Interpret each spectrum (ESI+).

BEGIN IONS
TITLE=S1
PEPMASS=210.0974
59.0498 11 C3H7O+
72.0812 19
103.0388 14 C4H7O3+
117.0546 100 C5H9O3+ (C2H7NO3 lost)
120.0807 5
122.0963 14
135.0651 30 C5H11O4+ (C2H5NO2 lost)
139.1227 4
150.0911 6
152.0346 8
END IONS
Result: Ion C7H16NO6+, likely [M+NH4]+ of C7H12O6; structure open. Retention 253 s. Collision energy 30.
Ranked candidates for C7H12O6 [M+NH4]+: 2-(2-hydroxyacetyl)oxypropyl 2-hydroxyacetate, CC(COC(=O)CO)OC(=O)CO 15% | something else 85%

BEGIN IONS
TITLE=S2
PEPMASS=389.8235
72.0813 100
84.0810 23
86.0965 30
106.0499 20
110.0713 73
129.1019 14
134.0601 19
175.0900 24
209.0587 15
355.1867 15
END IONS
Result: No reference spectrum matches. No formula scored well. By mass alone: 110.0713 C5H8N3+, 106.0499 C3H8NO3+, 86.0965 C5H12N+, 84.0810 C5H10N+, 72.0813 C4H10N+. The spectrum may be mixed. Retention 255 s. Collision energy 30.

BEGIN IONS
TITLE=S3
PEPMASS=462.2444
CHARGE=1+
116.0706 31 C5H10NO2+
188.0917 49 C8H14NO4+
212.1283 28 C11H18NO3+
230.1389 54 C11H20NO4+
235.1443 59 C13H19N2O2+
263.1390 40
283.1654 37 C14H23N2O4+
378.2024 100 C19H28N3O5+ (CH8O4 lost)
426.2235 49 C20H32N3O7+ (2 H2O lost)
462.2442 34 C20H36N3O9+ precursor
END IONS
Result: Ion C20H36N3O9+, likely [M+H]+ of C20H35N3O9; structure open. This scan alone may not settle the call. Retention 259 s. Collision energy 30.

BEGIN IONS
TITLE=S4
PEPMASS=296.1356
70.0657 2
84.0809 2
86.0966 3
87.0442 3
89.0598 5 C4H9O2+
103.0390 9 C4H7O3+
120.0809 2
164.0930 100 C7H10N5+
165.0964 3
296.1354 36 C12H18N5O4+ precursor
END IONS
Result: [M+H]+ of C12H17N5O4; a weak lead is N6,N6-Dimethyladenosine, CN(C)c1ncnc2c1ncn2C1OC(CO)C(O)C1O or something close to it. Retention 263 s. Collision energy 30.
Ranked candidates for C12H17N5O4 [M+H]+: N6,N6-Dimethyladenosine, CN(C)c1ncnc2c1ncn2C1OC(CO)C(O)C1O 37% | something else 63%

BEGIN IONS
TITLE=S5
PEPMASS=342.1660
87.0441 22 C4H7O2+
89.0597 29 C4H9O2+
103.0389 50 C4H7O3+
133.0860 15
134.0964 20 C9H12N+
153.1388 16 C9H17N2+
197.1285 38 C10H17N2O2+
253.1183 41 C12H17N2O4+ (C3H7NO2 lost)
279.1440 20
297.1544 100
END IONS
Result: Best ion formula, uncertain: C15H24N3O6+. This ion alone may not settle the call. The spectrum may be mixed. Retention 278 s. Collision energy 30.

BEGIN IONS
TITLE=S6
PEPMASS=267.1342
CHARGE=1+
59.0498 14 C3H7O+
74.0605 57 C3H8NO+
87.0442 18 C4H7O2+
103.0389 100 C4H7O3+
103.0753 26 C5H11O2+
119.0705 9 C5H11O3+
120.0807 20 C8H10N+
147.0650 8 C6H11O4+
166.0863 26 C9H12NO2+
267.1346 11 C13H19N2O4+ precursor
END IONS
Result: [M+H]+ of C13H18N2O4; a weak lead is H-Thr-Phe-OH, CC(O)C(N)C(=O)NC(Cc1ccccc1)C(=O)O or something close to it. Class: Carboxylic acids and derivatives. Retention 277 s. Collision energy 30.
Ranked candidates for C13H18N2O4 [M+H]+: H-Thr-Phe-OH, CC(O)C(N)C(=O)NC(Cc1ccccc1)C(=O)O 60% | something else 40%

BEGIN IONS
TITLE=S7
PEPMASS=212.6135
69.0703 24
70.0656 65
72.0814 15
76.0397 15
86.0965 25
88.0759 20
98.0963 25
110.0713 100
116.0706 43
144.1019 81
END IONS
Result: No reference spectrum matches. No formula scored well. Retention 244 s. Collision energy 30.

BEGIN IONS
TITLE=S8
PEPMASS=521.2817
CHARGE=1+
86.0966 54 C5H12N+
164.1070 56 C10H14NO+
194.1176 51 C11H16NO2+
212.1283 43 C11H18NO3+
230.1387 98 C11H20NO4+
277.1908 63 C16H25N2O2+
307.2022 42 C17H27N2O3+
335.1972 33
437.2397 77
467.2495 100 C22H35N4O7+ (3 H2O lost)
END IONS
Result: Ion C22H41N4O10+, likely [M+H]+ of C22H40N4O10; structure open. Retention 254 s. Collision energy 30.

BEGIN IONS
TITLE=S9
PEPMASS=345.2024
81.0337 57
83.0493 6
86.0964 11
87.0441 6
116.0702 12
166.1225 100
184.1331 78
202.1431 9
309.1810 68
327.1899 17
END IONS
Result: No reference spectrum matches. Formula candidates: C16H29N2O6+ 0.90. Top candidate: [M+H]+ of C16H28N2O6. Assuming C16H29N2O6+: peaks explained: 309.1810 C16H25N2O4+, 202.1431 C10H20NO3+, 184.1331 C10H18NO2+, 166.1225 C10H16NO+, 116.0702 C5H10NO2+, 87.0441 C4H7O2+, 86.0964 C5H12N+, 83.0493 C5H7O+, 81.0337 C5H5O+. Precursor loses 2 H2O to 309.1810. Retention 280 s. Collision energy 30.

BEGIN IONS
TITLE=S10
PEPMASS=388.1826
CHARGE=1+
72.0812 90 C4H10N+
86.0966 16 C5H12N+
96.0807 27 C6H10N+
117.1023 17 C5H13N2O+
141.1023 100 C7H13N2O+
255.0602 23
272.0884 31 C10H14N3O6+
289.1144 21 C10H17N4O6+ (C5H9NO lost)
326.1336 29 C14H20N3O6+ (CH6N2O lost)
388.1825 89 C15H26N5O7+ precursor
END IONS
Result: Ion C15H26N5O7+, likely [M+H]+ of C15H25N5O7; structure open. Retention 247 s. Collision energy 30.

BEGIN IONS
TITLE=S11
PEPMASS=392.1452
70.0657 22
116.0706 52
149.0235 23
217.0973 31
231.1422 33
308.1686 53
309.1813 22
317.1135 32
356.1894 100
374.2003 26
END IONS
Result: Best ion formula, uncertain: C18H22N3O7+. This ion alone may not settle the call. The spectrum may be mixed. Retention 286 s. Collision energy 30.

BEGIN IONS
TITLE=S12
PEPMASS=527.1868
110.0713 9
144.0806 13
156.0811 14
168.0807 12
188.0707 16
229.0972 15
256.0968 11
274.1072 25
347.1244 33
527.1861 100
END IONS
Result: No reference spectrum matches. Formula candidates: C23H31N2O12+ 0.64. Top candidate: [M+H]+ of C23H30N2O12. Assuming C23H31N2O12+: fragment formulas: 347.1244 C17H19N2O6+, 274.1072 C15H16NO4+, 256.0968 C15H14NO3+, 229.0972 C13H13N2O2+, 188.0707 C11H10NO2+, 168.0807 C12H10N+, 156.0811 C11H10N+, 144.0806 C10H10N+. Precursor loses C6H12O6 to 347.1244. Retention 271 s. Collision energy 30.

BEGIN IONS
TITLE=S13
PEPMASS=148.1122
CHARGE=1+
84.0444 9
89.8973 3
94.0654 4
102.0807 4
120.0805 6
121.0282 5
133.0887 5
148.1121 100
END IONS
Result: Best ion formula, uncertain: C10H14N+. This scan alone may not settle the call. Retention 246 s. Collision energy 30.

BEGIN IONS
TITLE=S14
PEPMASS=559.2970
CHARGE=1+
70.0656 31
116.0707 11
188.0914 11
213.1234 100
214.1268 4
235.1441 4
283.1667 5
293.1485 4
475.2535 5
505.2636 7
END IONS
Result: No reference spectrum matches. No formula scored well. By mass alone: 116.0707 C5H10NO2+, 70.0656 C4H8N+. Retention 286 s. Collision energy 30.

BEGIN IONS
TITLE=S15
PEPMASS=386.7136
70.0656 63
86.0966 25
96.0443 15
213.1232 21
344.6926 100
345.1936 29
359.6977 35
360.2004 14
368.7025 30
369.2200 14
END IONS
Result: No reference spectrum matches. No formula scored well. Precursor loses H2O to 368.7025. By mass alone: 96.0443 C5H6NO+, 86.0966 C5H12N+, 70.0656 C4H8N+. Retention 251 s. Collision energy 30.

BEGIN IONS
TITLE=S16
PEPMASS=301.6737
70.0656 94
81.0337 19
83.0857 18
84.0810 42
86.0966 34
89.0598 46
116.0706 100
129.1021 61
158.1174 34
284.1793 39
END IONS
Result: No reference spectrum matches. No formula scored well. By mass alone: 89.0598 C4H9O2+, 86.0966 C5H12N+, 84.0810 C5H10N+, 83.0857 C6H11+, 81.0337 C5H5O+, 70.0656 C4H8N+. The spectrum may be mixed. Retention 279 s. Collision energy 30.

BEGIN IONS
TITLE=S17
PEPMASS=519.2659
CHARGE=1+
86.0966 60 C5H12N+
164.1072 43 C10H14NO+
209.1283 64 C11H17N2O2+
230.1383 41 C11H20NO4+
292.1653 30 C15H22N3O3+
320.1596 62
435.2241 100
465.2315 33 C19H35N3O10+•
483.2452 30 C22H35N4O8+ (2 H2O lost)
519.2642 45 C22H39N4O10+ precursor
END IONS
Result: Best ion formula, uncertain: C22H39N4O10+. This spectrum alone may not be enough to confirm it. Retention 260 s. Collision energy 30.

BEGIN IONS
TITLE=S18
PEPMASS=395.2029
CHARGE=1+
74.0605 17 C3H8NO+
110.0600 14 C6H8NO+
132.1019 17 C6H14NO2+
138.0552 19 C7H8NO2+
164.1071 16 C10H14NO+
311.1603 100 C15H23N2O5+ (CH8O4 lost)
341.1705 15 C16H25N2O6+ (3 H2O lost)
359.1811 30 C16H27N2O7+ (2 H2O lost)
377.1927 31 C16H29N2O8+ (H2O lost)
395.2024 31 C16H31N2O9+ precursor
END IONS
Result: Ion C16H31N2O9+, likely [M+H]+ of C16H30N2O9; structure open. Retention 243 s. Collision energy 30.

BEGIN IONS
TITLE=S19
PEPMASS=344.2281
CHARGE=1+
81.0338 41 C5H5O+
87.0441 100 C4H7O2+
89.0599 40 C4H9O2+
166.1226 53 C10H16NO+
175.0963 52 C8H15O4+
184.1329 39 C10H18NO2+
211.1077 33
263.1487 41 C12H23O6+ (C2H11NO2 lost)
309.1807 37
344.2285 35 C14H34NO8+ precursor
END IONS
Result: Best ion formula, uncertain: C14H34NO8+. Retention 277 s. Collision energy 30.

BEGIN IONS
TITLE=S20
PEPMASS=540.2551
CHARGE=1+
116.0705 40 C5H10NO2+
150.0915 26 C9H12NO+
198.1122 29 C10H16NO3+
216.1233 50 C10H18NO4+
280.1173 30 C14H18NO5+
313.1548 68 C18H21N2O3+
341.1496 27
361.1759 42 C19H25N2O5+
456.2132 100 C24H30N3O6+ (CH8O4 lost)
486.2250 22 C25H32N3O7+ (3 H2O lost)
END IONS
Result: Ion C25H38N3O10+, likely [M+H]+ of C25H37N3O10; structure open. Retention 291 s. Collision energy 30.

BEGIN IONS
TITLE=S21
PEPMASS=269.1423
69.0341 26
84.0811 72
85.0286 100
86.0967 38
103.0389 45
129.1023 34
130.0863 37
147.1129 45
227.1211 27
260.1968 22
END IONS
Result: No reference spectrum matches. No formula scored well. By mass alone: 129.1023 C6H13N2O+, 86.0967 C5H12N+, 84.0811 C5H10N+, 69.0341 C4H5O+. Retention 231 s. Collision energy 30.

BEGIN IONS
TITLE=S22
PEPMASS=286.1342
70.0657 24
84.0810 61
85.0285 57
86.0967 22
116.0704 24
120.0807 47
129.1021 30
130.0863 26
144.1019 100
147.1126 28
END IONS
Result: Likely multiply charged ion. This ion alone may not settle the call. Retention 265 s. Collision energy 30.

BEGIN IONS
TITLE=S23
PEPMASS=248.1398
144.0809 10 C10H10N+
158.0963 11 C11H12N+ (C2H6N2O2 lost)
168.0806 5 C12H10N+ (CH8N2O2 lost)
172.0755 12 C11H10NO+ (C2H8N2O lost)
196.0757 4
214.0859 12
220.1075 8 C11H14N3O2+ (C2H4 lost)
231.1129 6 C13H15N2O2+ (NH3 lost)
232.0967 23
248.1393 100 C13H18N3O2+ precursor
END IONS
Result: Ion C13H18N3O2+, likely [M+H]+ of C13H17N3O2; structure open. This scan alone may not settle the call. Retention 285 s. Collision energy 30.

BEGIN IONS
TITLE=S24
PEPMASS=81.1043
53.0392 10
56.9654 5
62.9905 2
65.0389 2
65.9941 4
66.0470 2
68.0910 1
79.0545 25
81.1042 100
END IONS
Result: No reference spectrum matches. No formula scored well. Retention 239 s. Collision energy 30.

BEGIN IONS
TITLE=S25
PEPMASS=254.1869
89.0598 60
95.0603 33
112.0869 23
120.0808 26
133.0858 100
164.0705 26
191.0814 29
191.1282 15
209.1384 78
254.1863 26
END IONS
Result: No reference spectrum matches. No formula scored well. By mass alone: 120.0808 C8H10N+, 112.0869 C5H10N3+, 95.0603 C5H7N2+, 89.0598 C4H9O2+. The spectrum may be mixed. Retention 279 s. Collision energy 30.

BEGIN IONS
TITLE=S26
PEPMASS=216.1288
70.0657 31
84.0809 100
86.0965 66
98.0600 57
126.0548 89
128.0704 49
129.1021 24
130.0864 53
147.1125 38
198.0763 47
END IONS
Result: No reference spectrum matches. No formula scored well. Retention 241 s. Collision energy 30.

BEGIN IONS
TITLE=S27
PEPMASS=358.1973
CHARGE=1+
69.0704 8 C5H9+
70.0656 68 C4H8N+
76.0396 9 C2H6NO2+
84.0808 9 C5H10N+
98.0600 6 C5H8NO+
98.0963 12 C6H12N+
144.1019 69 C7H14NO2+
187.1077 100 C8H15N2O3+
269.1488 7 C13H21N2O4+ (C3H7NO2 lost)
358.1977 44 C16H28N3O6+ precursor
END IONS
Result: Ion C16H28N3O6+, likely [M+H]+ of C16H27N3O6; structure open. Retention 250 s. Collision energy 30.
Ranked candidates for C16H27N3O6 [M+H]+: Belactosin C, CCC(C)C1C(=O)OC1C(=O)NCCCC(NC(=O)C(C)N)C(=O)O 14% | CC(O)C(=O)NC(C(=O)N1CCCC1C(=O)NC(C)C(=O)O)C(C)C (in silico) 6% | something else 80%

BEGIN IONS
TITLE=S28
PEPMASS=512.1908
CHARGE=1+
102.0549 26 C4H8NO2+
104.0528 37 C4H10NS+
126.0549 29 C6H8NO2+
150.0583 100 C5H12NO2S+
179.0819 21 C9H11N2O2+
197.0920 29 C9H13N2O3+
207.0766 44 C10H11N2O3+
215.1028 22 C9H15N2O4+
392.1495 37 C15H26N3O7S+
512.1882 32 C19H34N3O11S+ precursor
END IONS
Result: Best ion formula, uncertain: C19H34N3O11S+. Retention 266 s. Collision energy 30.

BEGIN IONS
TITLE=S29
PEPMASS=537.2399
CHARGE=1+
84.0445 17 C4H6NO+
86.0966 42 C5H12N+
128.1068 57 C7H14NO+
130.0497 40 C5H8NO3+
147.0763 100 C5H11N2O3+
262.1035 27 C9H16N3O6+
375.1887 26
417.1990 39 C17H29N4O8+
501.2179 22 C21H33N4O10+ (2 H2O lost)
537.2341 17 C21H37N4O12+ precursor
END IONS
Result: Ion C21H37N4O12+, likely [M+H]+ of C21H36N4O12; structure open. Retention 258 s. Collision energy 30.

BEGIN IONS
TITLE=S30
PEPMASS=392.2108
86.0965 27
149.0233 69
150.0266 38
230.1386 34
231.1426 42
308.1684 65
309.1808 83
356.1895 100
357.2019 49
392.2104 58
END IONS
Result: Ion C17H31N2O8+, likely [M+H]+ of C17H30N2O8; structure open. What was isolated is the M+1 isotope of that ion. Retention 262 s. Collision energy 30.

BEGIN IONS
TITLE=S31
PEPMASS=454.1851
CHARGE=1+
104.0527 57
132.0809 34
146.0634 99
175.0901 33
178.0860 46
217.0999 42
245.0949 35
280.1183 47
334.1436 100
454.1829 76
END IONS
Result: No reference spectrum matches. Formula candidates: C17H32N3O9S+ 0.29. By mass alone: 132.0809 C9H10N+. Retention 255 s. Collision energy 30.

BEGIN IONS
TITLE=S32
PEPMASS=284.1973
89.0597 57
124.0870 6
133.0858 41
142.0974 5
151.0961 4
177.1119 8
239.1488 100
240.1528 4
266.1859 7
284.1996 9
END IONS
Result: Ion C14H26N3O3+, likely [M+H]+ of C14H25N3O3; structure open. Some main peaks are unassigned, so the spectrum may be mixed. The spectrum may be mixed. Retention 258 s. Collision energy 30.

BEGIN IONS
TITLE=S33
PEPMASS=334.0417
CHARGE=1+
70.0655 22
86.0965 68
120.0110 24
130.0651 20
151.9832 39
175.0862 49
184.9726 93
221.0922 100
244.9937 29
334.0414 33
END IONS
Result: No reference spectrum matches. No formula scored well. By mass alone: 130.0651 C9H8N+, 86.0965 C5H12N+, 70.0655 C4H8N+. Retention 285 s. Collision energy 30.

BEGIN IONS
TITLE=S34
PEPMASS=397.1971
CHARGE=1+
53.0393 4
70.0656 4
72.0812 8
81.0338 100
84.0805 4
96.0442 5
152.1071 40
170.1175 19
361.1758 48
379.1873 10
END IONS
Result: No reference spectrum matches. Formula candidates: C19H29N2O7+ 0.88. Top candidate: [M+H]+ of C19H28N2O7. Assuming C19H29N2O7+: main product ions: 379.1873 C19H27N2O6+, 361.1758 C19H25N2O5+, 170.1175 C9H16NO2+, 152.1071 C9H14NO+, 96.0442 C5H6NO+, 84.0805 C5H10N+, 81.0338 C5H5O+, 72.0812 C4H10N+, 70.0656 C4H8N+. Precursor loses H2O to 379.1873, 2 H2O to 361.1758. Retention 238 s. Collision energy 30.

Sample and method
MS platform: Thermo Scientific Q Exactive Plus
